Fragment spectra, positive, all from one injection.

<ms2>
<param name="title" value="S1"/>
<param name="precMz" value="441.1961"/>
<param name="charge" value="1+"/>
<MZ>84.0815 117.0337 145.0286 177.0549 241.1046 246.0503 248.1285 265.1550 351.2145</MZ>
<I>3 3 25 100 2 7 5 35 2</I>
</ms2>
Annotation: Formula candidates: C23H29N4O3S+ 0.40. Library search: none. RT 314 s.

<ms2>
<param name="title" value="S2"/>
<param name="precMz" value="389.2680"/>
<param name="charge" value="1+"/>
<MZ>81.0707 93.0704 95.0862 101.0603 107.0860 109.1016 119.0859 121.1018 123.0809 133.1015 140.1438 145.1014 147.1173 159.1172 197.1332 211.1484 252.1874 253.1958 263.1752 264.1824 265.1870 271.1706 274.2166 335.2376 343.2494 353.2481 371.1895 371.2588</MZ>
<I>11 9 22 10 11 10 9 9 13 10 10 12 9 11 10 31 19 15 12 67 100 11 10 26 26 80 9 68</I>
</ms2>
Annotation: Mass differences fit H2O to 371.2588, 2 H2O to 353.2481, 3 H2O to 335.2376. Fragments with one fitting formula: 159.1172 C12H15+, 147.1173 C11H15+, 145.1014 C11H13+, 140.1438 C9H18N+, 133.1015 C10H13+, 123.0809 C8H11O+, 121.1018 C9H13+, 119.0859 C9H11+, 109.1016 C8H13+, 107.0860 C8H11+, 101.0603 C5H9O2+, 95.0862 C7H11+, 93.0704 C7H9+, 81.0707 C6H9+. No confident formula. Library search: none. RT 315 s.

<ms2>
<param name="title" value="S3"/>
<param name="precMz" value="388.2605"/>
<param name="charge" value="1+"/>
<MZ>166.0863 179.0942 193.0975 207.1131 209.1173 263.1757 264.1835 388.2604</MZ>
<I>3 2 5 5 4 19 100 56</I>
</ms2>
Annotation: Formula candidates: C22H34N3O3+ 0.41. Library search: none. RT 327 s.

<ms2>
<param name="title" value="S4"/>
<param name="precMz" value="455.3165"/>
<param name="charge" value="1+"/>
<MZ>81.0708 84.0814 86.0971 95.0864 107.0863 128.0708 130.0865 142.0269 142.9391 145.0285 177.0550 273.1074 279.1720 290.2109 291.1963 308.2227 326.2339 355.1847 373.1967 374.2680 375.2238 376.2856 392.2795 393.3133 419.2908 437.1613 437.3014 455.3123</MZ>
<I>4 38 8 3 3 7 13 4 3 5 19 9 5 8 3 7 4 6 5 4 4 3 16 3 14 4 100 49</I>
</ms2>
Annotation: Fragments with one fitting formula: 86.0971 C5H12N+, 84.0814 C5H10N+. Often a marker: 84.0814 (lysine or pipecolate immonium); isomers are possible. No confident formula. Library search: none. RT 331 s.

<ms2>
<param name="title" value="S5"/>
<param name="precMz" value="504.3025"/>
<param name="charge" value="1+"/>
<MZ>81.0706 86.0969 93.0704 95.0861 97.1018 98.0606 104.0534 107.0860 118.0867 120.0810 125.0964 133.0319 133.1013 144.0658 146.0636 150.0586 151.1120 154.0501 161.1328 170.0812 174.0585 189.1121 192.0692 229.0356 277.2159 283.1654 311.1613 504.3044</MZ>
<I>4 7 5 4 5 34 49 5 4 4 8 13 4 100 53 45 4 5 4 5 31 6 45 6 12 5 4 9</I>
<label>"C6H9+" "C5H12N+" "C7H9+" "" "C7H13+" "C5H8NO+" "C4H10NS+" "C8H11+" "C5H12NO2+" "" "C8H13O+" "C5H9O2S+" "" "C6H10NO3+" "C6H12NOS+" "C5H12NO2S+" "" "C7H8NO3+" "" "C8H12NO3+" "C7H12NO2S+" "C9H17O4+" "C7H14NO3S+" "C9H9O7+" "C18H29O2+" "" "" "C25H46NO7S+ precursor"</label>
</ms2>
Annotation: Ion C25H46NO7S+, likely [M+H]+ of C25H45NO7S; structure open. RT 333 s.

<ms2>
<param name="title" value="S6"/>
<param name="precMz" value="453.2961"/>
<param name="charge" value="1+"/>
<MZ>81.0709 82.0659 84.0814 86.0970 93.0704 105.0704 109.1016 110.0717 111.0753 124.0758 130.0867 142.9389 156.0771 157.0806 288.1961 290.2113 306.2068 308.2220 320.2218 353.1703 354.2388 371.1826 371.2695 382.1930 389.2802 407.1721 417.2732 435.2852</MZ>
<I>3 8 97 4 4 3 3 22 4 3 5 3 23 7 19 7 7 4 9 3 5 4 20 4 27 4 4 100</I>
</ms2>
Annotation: Mass differences fit H2O to 435.2852, CH2O2 + H2O to 389.2802. Fragments with one fitting formula: 84.0814 C5H10N+, 82.0659 C5H8N+. Often a marker: 84.0814 (lysine or pipecolate immonium); isomers are possible. No confident formula. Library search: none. RT 334 s.

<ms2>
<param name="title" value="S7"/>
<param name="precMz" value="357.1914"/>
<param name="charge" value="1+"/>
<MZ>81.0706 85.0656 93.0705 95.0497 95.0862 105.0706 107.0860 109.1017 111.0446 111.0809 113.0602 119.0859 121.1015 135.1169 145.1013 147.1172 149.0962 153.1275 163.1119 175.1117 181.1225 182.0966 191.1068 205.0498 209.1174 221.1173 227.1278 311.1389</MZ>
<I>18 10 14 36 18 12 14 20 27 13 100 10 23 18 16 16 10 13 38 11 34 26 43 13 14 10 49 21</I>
<label>"C6H9+" "C5H9O+" "C7H9+" "C6H7O+" "C7H11+" "C8H9+" "C8H11+" "C8H13+" "C6H7O2+" "C7H11O+" "C6H9O2+" "C9H11+" "C9H13+" "C10H15+" "C11H13+" "C11H15+" "C10H13O+" "C10H17O+" "C11H15O+" "C12H15O+" "C11H17O2+" "" "C12H15O2+" "" "C12H17O3+" "C13H17O3+" "C12H19O4+" ""</label>
</ms2>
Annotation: Ion C18H29O7+, likely [M+H]+ of C18H28O7; structure open. RT 337 s.

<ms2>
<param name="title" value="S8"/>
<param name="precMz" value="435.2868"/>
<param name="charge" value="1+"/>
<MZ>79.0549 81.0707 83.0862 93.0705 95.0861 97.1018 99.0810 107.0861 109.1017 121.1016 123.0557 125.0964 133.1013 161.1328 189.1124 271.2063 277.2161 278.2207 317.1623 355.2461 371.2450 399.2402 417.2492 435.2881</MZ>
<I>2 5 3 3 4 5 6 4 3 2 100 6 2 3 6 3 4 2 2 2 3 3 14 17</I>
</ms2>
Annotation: Fragments with one fitting formula: 125.0964 C8H13O+, 123.0557 C6H7N2O+, 99.0810 C6H11O+, 97.1018 C7H13+. Formula candidates: C24H39N2O5+ 0.25. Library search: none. RT 342 s.

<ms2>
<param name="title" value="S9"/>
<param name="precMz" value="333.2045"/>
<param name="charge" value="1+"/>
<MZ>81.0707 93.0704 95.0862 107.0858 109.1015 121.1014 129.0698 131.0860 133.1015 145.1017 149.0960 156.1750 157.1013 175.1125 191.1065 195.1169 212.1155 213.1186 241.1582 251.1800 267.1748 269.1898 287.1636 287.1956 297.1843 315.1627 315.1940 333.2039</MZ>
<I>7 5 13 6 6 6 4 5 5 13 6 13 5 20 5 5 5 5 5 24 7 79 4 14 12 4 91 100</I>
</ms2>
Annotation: Mass differences fit H2O to 315.1940, 2 H2O to 297.1843, CH2O2 + H2O to 269.1898. Fragments with one fitting formula: 157.1013 C12H13+, 156.1750 C10H22N+, 133.1015 C10H13+, 131.0860 C10H11+, 121.1014 C9H13+, 109.1015 C8H13+, 107.0858 C8H11+, 95.0862 C7H11+, 93.0704 C7H9+, 81.0707 C6H9+. No confident formula. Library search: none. RT 343 s.

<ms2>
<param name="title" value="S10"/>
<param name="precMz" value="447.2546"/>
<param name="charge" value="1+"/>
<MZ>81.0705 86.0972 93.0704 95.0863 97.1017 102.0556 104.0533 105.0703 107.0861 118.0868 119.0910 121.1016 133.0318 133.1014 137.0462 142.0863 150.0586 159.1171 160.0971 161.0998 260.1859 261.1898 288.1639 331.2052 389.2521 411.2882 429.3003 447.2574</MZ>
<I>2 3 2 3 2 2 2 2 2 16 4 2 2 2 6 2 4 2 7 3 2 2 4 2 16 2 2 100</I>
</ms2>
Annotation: Fragments with one fitting formula: 159.1171 C12H15+, 133.1014 C10H13+, 121.1016 C9H13+, 118.0868 C5H12NO2+, 107.0861 C8H11+, 105.0703 C8H9+, 102.0556 C4H8NO2+, 97.1017 C7H13+, 95.0863 C7H11+, 93.0704 C7H9+, 86.0972 C5H12N+, 81.0705 C6H9+. Often a marker: 86.0972 (leucine or isoleucine immonium); isomers are possible. No confident formula. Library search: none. RT 346 s.

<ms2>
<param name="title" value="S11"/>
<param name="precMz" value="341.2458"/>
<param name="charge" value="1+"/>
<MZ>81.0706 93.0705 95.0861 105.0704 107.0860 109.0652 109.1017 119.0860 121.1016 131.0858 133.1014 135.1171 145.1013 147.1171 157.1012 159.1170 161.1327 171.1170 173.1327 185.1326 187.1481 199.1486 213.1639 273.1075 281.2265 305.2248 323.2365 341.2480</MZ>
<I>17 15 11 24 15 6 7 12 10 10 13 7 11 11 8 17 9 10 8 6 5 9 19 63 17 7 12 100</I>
<label>"C6H9+" "C7H9+" "C7H11+" "C8H9+" "C8H11+" "C7H9O+" "C8H13+" "C9H11+" "C9H13+" "C10H11+" "C10H13+" "C10H15+" "C11H13+" "C11H15+" "C12H13+" "C12H15+" "C12H17+" "C13H15+" "C13H17+" "C14H17+" "C14H19+" "C15H19+" "C16H21+" "" "C21H29+ (C2H4O2 lost)" "" "C23H31O+ (H2O lost)" "C23H33O2+ precursor"</label>
</ms2>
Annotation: The ion is C23H33O2+. Class: Steroids and steroid derivatives. RT 348 s.

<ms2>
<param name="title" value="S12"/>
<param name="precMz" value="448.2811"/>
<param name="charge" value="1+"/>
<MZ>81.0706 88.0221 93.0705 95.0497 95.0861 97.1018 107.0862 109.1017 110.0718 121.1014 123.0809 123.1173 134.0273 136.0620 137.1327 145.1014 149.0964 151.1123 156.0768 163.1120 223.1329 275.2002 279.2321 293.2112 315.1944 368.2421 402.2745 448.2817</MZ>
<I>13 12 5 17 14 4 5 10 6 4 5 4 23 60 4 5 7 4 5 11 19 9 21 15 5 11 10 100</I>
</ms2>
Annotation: Mass differences fit CH2O2 to 402.2745. Fragments with one fitting formula: 156.0768 C6H10N3O2+, 151.1123 C10H15O+, 149.0964 C10H13O+, 145.1014 C11H13+, 137.1327 C10H17+, 123.1173 C9H15+, 123.0809 C8H11O+, 121.1014 C9H13+, 109.1017 C8H13+, 107.0862 C8H11+, 97.1018 C7H13+, 95.0861 C7H11+, 95.0497 C6H7O+, 93.0705 C7H9+, 81.0706 C6H9+. No confident formula. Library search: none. RT 353 s.

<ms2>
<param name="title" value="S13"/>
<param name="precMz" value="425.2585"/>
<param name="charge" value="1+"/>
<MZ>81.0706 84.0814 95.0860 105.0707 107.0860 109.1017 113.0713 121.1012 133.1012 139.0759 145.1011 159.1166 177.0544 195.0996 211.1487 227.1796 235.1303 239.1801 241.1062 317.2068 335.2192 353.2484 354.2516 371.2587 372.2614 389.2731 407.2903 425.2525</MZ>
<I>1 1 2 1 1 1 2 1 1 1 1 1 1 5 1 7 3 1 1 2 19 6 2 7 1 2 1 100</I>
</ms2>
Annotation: Fragments with one fitting formula: 159.1166 C12H15+, 145.1011 C11H13+, 133.1012 C10H13+, 121.1012 C9H13+, 113.0713 C5H9N2O+, 109.1017 C8H13+, 107.0860 C8H11+, 105.0707 C8H9+, 95.0860 C7H11+, 84.0814 C5H10N+, 81.0706 C6H9+. No confident formula. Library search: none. RT 363 s.

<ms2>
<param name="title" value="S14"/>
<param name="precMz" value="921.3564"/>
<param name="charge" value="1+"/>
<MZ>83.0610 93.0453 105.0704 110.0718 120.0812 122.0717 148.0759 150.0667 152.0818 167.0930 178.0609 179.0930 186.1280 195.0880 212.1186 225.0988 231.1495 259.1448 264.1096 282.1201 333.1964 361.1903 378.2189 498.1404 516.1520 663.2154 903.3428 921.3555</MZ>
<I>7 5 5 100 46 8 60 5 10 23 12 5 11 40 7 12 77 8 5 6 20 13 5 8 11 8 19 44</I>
<label>"C4H7N2+" "C5H5N2+" "C8H9+" "C5H8N3+" "C8H10N+" "C6H8N3+" "C9H10NO+" "C7H8N3O+" "C7H10N3O+" "C7H11N4O+" "C8H8N3O2+" "C8H11N4O+" "C13H16N+" "" "" "" "C14H19N2O+" "" "" "" "" "" "" "" "" "" "C42H51N10O11S+ (H2O lost)" "C42H53N10O12S+ precursor"</label>
</ms2>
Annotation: Ion C42H53N10O12S+, likely [M+H]+ of C42H52N10O12S; structure open. RT 373 s.

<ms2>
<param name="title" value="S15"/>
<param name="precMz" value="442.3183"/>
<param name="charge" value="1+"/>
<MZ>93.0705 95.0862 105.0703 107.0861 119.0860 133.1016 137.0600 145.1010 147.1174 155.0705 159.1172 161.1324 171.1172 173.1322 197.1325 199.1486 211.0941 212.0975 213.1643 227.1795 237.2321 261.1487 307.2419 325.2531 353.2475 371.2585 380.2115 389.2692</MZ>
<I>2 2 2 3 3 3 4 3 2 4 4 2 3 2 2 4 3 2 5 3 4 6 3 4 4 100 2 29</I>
<label>"" "" "" "" "" "" "" "" "" "" "C12H15+" "" "" "" "" "C15H19+" "" "" "C16H21+" "" "" "" "" "" "C24H33O2+ (H11NO4 lost)" "C24H35O3+ (H9NO3 lost)" "" "C24H37O4+ (2 H2O + NH3 lost)"</label>
</ms2>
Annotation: Tentatively alpha-Phocaecholic acid, CC(CC(O)C(=O)O)C1CCC2C3C(O)CC4CC(O)CCC4(C)C3CC(O)C12C or a related isomer (C24H40O6, [M+NH4]+). RT 374 s.
Candidates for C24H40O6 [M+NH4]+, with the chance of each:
alpha-Phocaecholic acid, CC(CC(O)C(=O)O)C1CCC2C3C(O)CC4CC(O)CCC4(C)C3CC(O)C12C: 30%
CC(CC(O)C(=O)O)C1CC(O)C2C3C(O)CC4CC(O)CCC4(C)C3CCC12C: 11%
1b,3a,7b-Trihydroxy-5b-cholanoic acid, CC12CCC3C(C(O)CC4CC(O)CC(O)C43C)C1CCC2C(O)CCCC(=O)O: 8%
CC(CCC(=O)O)C1CCC2C3C(O)CC4CC(O)CCC4(CO)C3CC(O)C12C: 4%
CC(CCC(=O)O)C1(O)CCC2C3C(O)CC4CC(O)CCC4(C)C3CC(O)C21C: 3%
other: 44%

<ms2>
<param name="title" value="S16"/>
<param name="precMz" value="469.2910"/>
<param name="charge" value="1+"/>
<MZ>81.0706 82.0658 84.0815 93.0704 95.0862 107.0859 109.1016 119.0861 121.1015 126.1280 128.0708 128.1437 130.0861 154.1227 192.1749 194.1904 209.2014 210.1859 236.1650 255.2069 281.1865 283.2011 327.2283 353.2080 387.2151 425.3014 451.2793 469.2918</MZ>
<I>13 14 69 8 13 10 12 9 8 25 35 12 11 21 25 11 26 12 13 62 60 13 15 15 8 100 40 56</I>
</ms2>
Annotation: Mass differences fit H2O to 451.2793, CO2 to 425.3014. Formula candidates: C24H41N2O7+ 0.82. The first would be C24H40N2O7 as [M+H]+. Assuming C24H41N2O7+: fragment formulas: 451.2793 C24H39N2O6+, 425.3014 C23H41N2O5+, 387.2151 C18H31N2O7+, 353.2080 C18H29N2O5+, 327.2283 C17H31N2O4+, 283.2011 C15H27N2O3+, 281.1865 C15H25N2O3+, 255.2069 C14H27N2O2+, 236.1650 C14H22NO2+, 210.1859 C13H24NO+, 209.2014 C13H25N2+, 194.1904 C13H24N+, 192.1749 C13H22N+, 154.1227 C9H16NO+, 130.0861 C6H12NO2+, 128.1437 C8H18N+, 128.0708 C6H10NO2+, 126.1280 C8H16N+, 121.1015 C9H13+, 119.0861 C9H11+, 109.1016 C8H13+, 107.0859 C8H11+, 95.0862 C7H11+, 93.0704 C7H9+, 84.0815 C5H10N+, 82.0658 C5H8N+, 81.0706 C6H9+. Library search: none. RT 379 s.

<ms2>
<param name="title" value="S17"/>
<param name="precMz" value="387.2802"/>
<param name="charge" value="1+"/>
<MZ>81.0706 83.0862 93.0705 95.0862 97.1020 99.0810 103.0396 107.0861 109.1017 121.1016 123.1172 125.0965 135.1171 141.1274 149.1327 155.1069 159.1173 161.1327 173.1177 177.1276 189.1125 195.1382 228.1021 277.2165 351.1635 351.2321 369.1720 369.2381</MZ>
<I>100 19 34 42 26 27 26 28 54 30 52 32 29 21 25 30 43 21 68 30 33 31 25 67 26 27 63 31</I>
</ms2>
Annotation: Fragments with one fitting formula: 161.1327 C12H17+, 159.1173 C12H15+, 149.1327 C11H17+, 135.1171 C10H15+, 125.0965 C8H13O+, 123.1172 C9H15+, 121.1016 C9H13+, 109.1017 C8H13+, 107.0861 C8H11+, 103.0396 C4H7O3+, 99.0810 C6H11O+, 97.1020 C7H13+, 95.0862 C7H11+, 93.0705 C7H9+, 83.0862 C6H11+, 81.0706 C6H9+. No confident formula. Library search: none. RT 380 s.

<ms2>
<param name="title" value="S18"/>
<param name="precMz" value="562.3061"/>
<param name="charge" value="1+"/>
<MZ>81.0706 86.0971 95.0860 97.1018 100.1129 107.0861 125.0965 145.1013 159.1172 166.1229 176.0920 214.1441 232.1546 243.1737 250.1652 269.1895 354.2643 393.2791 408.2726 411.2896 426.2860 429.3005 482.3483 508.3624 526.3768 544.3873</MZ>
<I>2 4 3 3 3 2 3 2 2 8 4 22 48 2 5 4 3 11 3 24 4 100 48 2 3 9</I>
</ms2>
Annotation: Ion formula probably C27H48NO9S+. RT 386 s.

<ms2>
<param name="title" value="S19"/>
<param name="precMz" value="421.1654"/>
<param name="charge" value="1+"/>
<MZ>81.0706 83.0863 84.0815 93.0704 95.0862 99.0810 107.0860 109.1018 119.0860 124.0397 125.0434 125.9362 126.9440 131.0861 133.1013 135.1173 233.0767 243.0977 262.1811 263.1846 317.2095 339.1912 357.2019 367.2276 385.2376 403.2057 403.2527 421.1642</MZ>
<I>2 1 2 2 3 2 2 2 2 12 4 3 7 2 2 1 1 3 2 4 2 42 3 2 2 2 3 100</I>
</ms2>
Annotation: Ion formula probably C20H30NaO6S+. RT 390 s.

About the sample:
Organism or sample type: Mus musculus
Acquired on: Q Exactive
Preparation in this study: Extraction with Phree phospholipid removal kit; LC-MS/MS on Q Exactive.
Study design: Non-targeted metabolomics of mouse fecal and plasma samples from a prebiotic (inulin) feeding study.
Extract: Phree phospholipid removal kit
Treatment: inulin prebiotic
Material: feces
Title: Plasma and Fecal Samples
Keywords: metabolomics, plasma
